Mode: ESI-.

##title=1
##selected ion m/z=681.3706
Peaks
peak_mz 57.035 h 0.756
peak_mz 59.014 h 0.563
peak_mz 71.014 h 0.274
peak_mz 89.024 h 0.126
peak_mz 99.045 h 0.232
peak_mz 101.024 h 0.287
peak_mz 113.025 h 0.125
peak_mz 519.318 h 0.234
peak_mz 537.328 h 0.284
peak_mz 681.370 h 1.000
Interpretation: Precursor loses C6H10O5 to 519.318. Candidate ion formulas, none certain: C32H57O15-, score 0.87. If C32H57O15-: fragment formulas: 537.328 C26H49O11-, 519.318 C26H47O10-, 113.025 C5H5O3-, 101.024 C4H5O3-, 99.045 C5H7O2-, 89.024 C3H5O3-, 71.014 C3H3O2-, 59.014 C2H3O2-, 57.035 C3H5O-. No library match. Collision energy 27.5.

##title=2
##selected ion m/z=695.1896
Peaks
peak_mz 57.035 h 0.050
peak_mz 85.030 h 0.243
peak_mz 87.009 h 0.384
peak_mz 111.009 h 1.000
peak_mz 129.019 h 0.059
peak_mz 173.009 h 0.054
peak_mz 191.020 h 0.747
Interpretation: Candidate ion formulas, none certain: C24H39O23-, score 0.83. If C24H39O23-: assigned ions: 191.020 C6H7O7-, 173.009 C6H5O6-, 129.019 C5H5O4-, 111.009 C5H3O3-, 87.009 C3H3O3-, 85.030 C4H5O2-, 57.035 C3H5O-. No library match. Collision energy 27.5.

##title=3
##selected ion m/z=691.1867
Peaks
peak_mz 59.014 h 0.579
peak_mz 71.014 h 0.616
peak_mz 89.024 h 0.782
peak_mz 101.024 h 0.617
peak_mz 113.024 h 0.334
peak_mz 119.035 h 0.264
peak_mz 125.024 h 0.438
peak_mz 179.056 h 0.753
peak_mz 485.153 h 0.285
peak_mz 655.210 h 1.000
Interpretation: Precursor loses HCl to 655.210. By mass alone: 125.024 C6H5O3-, 119.035 C4H7O4-, 113.024 C5H5O3-, 101.024 C4H5O3-, 89.024 C3H5O3-, 71.014 C3H3O2-, 59.014 C2H3O2-. Possible markers: 113.024 (hexuronic acid or hexose fragment), 89.024 (lactate). No formula scored well. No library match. Collision energy 27.5.

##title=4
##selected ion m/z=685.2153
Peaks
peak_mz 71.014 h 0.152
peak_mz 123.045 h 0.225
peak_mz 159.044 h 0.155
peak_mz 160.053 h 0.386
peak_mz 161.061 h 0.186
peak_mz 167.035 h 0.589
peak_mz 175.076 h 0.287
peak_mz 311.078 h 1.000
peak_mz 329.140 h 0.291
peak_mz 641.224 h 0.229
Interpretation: Precursor loses CO2 to 641.224. By mass alone: 123.045 C7H7O2-, 71.014 C3H3O2-. No formula scored well. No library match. Collision energy 27.5.

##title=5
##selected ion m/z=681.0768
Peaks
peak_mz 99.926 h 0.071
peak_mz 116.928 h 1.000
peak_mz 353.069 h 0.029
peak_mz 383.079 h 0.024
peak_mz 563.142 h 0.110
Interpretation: Likely inorganic or metal-containing ion. Collision energy 27.5.

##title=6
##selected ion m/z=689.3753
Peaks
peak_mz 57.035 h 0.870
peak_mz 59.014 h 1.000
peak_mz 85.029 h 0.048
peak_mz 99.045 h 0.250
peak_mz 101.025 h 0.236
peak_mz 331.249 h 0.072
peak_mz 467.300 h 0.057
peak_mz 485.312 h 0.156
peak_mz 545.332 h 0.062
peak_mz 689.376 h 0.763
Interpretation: Candidate ion formulas, none certain: C34H57O14-, score 0.87. If C34H57O14-: fragment formulas: 545.332 C28H49O10-, 485.312 C26H45O8-, 467.300 C26H43O7-, 331.249 C18H35O5-, 101.025 C4H5O3-, 99.045 C5H7O2-, 85.029 C4H5O2-, 59.014 C2H3O2-, 57.035 C3H5O-. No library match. Collision energy 27.5.

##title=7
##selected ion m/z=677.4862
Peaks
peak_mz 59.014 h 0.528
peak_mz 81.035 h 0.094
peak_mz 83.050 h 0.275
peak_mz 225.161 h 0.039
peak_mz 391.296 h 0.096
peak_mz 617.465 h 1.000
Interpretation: Precursor loses C2H4O2 to 617.465. By mass alone: 83.050 C5H7O-, 81.035 C5H5O-, 59.014 C2H3O2-. Candidate ion formulas, none certain: C37H65N4O7-, score 0.19. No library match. Collision energy 27.5.

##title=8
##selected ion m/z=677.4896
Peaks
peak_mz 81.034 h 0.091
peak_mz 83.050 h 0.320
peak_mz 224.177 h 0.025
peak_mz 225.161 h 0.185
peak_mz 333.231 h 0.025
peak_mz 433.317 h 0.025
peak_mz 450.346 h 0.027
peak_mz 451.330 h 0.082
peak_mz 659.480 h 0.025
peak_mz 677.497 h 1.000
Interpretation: By mass alone: 83.050 C5H7O-, 81.034 C5H5O-. No formula scored well. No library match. Collision energy 27.5.

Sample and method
Organism listed for the study: Triticum aestivum
Instrument: Q Exactive
Dataset: Reference metabolome of Triticum aestivum, several tissues, redundant spectra removed
